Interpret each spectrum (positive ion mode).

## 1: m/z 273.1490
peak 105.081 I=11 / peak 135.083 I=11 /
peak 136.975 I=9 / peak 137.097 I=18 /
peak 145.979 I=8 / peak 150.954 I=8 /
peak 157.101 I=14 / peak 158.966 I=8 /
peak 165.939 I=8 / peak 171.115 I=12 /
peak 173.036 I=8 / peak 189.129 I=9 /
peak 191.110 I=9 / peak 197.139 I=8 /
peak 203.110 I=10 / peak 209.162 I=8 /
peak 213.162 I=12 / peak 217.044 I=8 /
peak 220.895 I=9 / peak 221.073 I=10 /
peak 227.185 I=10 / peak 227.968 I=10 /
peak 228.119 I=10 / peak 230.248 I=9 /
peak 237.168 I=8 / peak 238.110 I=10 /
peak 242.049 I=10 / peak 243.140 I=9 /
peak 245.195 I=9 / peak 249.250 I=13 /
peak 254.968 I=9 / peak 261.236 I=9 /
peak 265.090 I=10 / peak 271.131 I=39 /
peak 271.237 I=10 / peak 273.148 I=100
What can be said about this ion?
Ion formula probably C17H21O3+. Observed at 4.0 min.

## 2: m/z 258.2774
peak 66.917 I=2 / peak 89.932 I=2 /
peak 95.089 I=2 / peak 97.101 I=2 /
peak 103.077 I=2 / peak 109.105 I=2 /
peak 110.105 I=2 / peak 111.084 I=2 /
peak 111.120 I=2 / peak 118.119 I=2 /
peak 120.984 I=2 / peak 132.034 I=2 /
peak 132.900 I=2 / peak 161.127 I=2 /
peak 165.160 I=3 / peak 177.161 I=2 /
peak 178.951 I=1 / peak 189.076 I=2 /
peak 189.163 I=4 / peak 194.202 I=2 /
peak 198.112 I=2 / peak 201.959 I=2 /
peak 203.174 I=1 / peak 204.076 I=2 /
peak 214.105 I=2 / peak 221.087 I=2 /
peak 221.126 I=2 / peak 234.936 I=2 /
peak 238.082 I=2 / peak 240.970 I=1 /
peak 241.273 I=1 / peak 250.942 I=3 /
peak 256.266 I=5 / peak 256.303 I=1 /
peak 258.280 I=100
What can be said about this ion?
Ion formula probably C16H36NO+. A better scan would help confirm this. Observed at 5.4 min.

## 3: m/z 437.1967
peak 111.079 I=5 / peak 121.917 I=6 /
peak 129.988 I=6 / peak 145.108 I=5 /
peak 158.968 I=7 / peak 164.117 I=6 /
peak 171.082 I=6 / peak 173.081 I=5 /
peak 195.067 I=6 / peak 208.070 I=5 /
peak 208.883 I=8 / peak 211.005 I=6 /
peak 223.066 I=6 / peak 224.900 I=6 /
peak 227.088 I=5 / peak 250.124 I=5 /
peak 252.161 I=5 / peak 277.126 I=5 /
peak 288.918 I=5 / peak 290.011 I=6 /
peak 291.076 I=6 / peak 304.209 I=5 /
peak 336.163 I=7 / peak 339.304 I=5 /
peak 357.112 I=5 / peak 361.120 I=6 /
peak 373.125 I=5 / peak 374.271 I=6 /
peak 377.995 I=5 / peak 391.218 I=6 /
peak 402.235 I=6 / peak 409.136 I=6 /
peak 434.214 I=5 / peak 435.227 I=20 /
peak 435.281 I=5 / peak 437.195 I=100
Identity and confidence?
Ion formula probably C24H30NaO6+. Another ion of the same compound would help confirm this. Observed at 3.7 min.

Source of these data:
Species: Cyanobacteria
Acquired on: maXis
Preparation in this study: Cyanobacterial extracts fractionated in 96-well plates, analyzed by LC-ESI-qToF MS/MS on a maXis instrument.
Method: LC-ESI-qToF MS/MS, maXis
Title: Cyanobacteria
